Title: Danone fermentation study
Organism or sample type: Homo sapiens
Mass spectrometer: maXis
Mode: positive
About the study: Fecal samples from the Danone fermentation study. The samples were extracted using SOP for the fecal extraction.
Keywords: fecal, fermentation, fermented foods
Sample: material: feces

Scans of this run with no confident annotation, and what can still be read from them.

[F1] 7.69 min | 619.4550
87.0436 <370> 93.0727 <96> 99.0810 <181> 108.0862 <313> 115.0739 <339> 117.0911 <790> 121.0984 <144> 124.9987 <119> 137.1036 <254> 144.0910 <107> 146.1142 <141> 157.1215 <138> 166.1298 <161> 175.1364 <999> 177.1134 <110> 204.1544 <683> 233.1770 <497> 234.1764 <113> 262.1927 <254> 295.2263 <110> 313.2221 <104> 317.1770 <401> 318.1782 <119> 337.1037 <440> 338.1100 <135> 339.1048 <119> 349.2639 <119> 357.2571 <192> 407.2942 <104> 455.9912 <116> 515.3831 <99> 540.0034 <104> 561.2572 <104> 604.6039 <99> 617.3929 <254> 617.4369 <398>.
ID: Small ions: 117.0911 C6H13O2+, 99.0810 C6H11O+, 87.0436 C4H7O2+.

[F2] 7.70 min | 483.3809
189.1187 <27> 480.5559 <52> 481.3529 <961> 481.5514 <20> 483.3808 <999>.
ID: Best ion formula, uncertain: C30H52NaO3+. A better scan would help confirm this.

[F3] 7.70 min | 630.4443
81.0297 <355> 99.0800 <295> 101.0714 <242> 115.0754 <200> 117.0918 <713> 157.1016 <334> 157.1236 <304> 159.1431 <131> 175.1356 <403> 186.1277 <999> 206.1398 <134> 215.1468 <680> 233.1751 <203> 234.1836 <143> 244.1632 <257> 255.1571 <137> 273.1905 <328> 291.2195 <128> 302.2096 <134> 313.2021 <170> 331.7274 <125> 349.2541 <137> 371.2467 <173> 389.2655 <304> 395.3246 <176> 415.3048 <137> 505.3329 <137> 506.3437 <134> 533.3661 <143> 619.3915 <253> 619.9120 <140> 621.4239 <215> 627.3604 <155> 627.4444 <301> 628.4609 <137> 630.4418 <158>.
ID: Small ions: 157.1016 C12H13+, 115.0754 C6H11O2+, 101.0714 C4H9N2O+.

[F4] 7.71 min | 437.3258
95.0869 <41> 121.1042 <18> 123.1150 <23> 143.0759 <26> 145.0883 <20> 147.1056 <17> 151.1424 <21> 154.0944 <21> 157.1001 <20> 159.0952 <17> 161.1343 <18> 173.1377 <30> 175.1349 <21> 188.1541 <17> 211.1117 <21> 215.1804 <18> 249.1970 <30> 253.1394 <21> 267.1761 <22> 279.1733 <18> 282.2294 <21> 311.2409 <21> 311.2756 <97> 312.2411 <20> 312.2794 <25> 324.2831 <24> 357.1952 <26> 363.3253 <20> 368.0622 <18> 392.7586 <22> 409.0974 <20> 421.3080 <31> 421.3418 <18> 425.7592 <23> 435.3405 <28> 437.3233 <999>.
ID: Best ion formula, uncertain: C26H45O5+. A better scan would help confirm this.

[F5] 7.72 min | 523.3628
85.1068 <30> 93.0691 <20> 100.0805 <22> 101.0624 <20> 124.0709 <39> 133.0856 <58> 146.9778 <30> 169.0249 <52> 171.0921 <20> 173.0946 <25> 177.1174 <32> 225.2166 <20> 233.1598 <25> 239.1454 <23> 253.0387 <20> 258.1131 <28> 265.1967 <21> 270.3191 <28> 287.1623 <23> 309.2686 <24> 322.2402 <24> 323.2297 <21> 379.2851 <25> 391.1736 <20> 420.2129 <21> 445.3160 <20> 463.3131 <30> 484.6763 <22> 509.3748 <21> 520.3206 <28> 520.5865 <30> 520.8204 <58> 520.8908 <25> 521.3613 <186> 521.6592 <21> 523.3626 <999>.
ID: Best ion formula, uncertain: C30H51O7+. A better scan would help confirm this.

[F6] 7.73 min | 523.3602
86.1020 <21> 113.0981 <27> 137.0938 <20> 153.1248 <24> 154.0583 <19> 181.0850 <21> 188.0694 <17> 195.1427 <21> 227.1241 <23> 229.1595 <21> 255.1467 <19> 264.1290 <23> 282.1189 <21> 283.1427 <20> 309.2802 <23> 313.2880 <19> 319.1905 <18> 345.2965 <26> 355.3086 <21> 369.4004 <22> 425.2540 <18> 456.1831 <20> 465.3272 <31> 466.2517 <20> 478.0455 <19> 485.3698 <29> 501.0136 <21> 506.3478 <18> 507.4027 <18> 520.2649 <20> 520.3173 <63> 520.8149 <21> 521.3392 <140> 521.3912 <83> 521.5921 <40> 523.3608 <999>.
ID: Best ion formula, uncertain: C30H51O7+. A better scan would help confirm this.

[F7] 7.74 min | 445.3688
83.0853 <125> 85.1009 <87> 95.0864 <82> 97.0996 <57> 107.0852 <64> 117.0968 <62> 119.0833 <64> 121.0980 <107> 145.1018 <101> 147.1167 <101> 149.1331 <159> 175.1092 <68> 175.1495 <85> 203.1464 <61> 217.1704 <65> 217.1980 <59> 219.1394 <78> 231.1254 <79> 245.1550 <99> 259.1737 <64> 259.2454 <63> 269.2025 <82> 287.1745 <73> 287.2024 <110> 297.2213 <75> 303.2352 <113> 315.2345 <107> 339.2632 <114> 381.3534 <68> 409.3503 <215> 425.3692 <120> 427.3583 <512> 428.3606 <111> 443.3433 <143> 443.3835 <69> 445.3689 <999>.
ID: Best ion formula, uncertain: C29H49O3+.

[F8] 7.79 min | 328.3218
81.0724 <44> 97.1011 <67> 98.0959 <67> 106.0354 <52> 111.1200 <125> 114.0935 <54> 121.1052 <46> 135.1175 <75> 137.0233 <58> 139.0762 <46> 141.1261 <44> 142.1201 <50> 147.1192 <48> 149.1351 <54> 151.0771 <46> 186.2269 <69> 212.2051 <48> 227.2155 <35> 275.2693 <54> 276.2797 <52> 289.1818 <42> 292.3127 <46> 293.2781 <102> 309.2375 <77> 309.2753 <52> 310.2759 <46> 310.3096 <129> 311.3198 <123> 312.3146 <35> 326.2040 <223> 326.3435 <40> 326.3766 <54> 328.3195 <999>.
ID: Best ion formula, uncertain: C20H42NO2+.

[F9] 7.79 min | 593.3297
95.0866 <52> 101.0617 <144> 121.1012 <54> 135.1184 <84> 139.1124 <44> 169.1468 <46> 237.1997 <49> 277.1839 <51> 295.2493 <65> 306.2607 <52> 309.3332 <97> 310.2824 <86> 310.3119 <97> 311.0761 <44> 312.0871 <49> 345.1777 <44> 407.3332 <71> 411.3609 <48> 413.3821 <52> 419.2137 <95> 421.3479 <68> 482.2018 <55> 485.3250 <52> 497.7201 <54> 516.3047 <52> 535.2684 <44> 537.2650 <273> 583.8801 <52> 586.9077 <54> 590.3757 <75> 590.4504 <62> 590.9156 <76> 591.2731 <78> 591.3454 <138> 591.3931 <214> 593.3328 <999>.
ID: Mass differences fit C4H8 to 537.2650. Small ions: 139.1124 C9H15O+, 121.1012 C9H13+.

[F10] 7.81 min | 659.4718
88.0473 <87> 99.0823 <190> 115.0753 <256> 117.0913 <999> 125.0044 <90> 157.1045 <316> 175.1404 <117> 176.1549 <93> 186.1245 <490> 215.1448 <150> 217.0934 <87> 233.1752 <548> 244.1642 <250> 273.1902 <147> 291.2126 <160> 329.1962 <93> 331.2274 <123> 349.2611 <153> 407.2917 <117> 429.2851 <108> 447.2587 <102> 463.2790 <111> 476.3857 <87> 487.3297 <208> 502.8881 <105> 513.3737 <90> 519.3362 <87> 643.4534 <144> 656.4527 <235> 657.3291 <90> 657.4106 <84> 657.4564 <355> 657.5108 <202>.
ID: Small ions: 117.0913 C6H13O2+, 115.0753 C6H11O2+.

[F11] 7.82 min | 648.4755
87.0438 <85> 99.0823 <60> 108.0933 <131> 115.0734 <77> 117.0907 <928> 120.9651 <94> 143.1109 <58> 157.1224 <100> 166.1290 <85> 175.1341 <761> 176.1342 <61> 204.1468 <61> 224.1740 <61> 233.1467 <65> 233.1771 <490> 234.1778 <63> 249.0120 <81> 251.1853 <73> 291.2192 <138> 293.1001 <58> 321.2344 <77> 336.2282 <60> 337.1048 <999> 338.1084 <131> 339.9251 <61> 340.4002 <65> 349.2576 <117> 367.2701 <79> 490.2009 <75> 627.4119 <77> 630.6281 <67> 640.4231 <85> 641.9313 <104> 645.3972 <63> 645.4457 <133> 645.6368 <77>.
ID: Small ions: 157.1224 C9H17O2+, 87.0438 C4H7O2+.

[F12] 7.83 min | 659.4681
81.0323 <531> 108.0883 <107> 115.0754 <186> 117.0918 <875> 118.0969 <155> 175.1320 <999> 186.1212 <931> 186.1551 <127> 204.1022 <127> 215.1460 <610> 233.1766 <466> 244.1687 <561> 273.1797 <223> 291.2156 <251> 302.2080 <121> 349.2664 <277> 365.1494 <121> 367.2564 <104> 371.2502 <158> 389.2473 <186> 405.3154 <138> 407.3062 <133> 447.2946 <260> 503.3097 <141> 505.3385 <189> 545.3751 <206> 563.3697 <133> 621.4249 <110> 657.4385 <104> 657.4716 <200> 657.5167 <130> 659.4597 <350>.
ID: Small ions: 117.0918 C6H13O2+, 115.0754 C6H11O2+.

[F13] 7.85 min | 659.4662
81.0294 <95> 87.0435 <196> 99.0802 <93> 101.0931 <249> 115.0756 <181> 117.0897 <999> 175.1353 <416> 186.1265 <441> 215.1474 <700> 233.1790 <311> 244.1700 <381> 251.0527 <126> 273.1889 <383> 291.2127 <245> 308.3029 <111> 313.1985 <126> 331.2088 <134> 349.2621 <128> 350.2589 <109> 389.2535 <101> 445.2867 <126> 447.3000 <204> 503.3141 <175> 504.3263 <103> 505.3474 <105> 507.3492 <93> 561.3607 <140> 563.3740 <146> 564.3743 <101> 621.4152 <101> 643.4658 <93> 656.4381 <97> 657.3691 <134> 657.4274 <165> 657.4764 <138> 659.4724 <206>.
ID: Small ions: 115.0756 C6H11O2+, 87.0435 C4H7O2+.

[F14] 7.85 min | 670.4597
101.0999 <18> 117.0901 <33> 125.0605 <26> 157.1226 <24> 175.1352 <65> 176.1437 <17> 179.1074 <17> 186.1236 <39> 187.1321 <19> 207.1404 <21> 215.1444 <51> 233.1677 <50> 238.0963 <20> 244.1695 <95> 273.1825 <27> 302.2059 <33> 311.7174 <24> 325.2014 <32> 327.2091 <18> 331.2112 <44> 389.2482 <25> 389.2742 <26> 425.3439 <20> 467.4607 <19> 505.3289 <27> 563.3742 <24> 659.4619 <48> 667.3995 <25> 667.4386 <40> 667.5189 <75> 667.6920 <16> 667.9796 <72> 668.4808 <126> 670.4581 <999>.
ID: Small ions: 157.1226 C9H17O2+, 125.0605 C7H9O2+.

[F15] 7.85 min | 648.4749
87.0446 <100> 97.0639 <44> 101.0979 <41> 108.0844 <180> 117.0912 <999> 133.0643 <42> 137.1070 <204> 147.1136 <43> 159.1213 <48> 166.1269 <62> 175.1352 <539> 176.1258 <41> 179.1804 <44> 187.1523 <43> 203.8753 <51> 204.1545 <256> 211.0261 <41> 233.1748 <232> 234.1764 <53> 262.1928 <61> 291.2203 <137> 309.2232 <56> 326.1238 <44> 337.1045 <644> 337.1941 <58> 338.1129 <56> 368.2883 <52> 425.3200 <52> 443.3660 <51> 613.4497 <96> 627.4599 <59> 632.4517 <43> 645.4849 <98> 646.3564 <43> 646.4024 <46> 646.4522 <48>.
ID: Small ions: 137.1070 C8H13N2+, 117.0912 C6H13O2+, 87.0446 C4H7O2+.
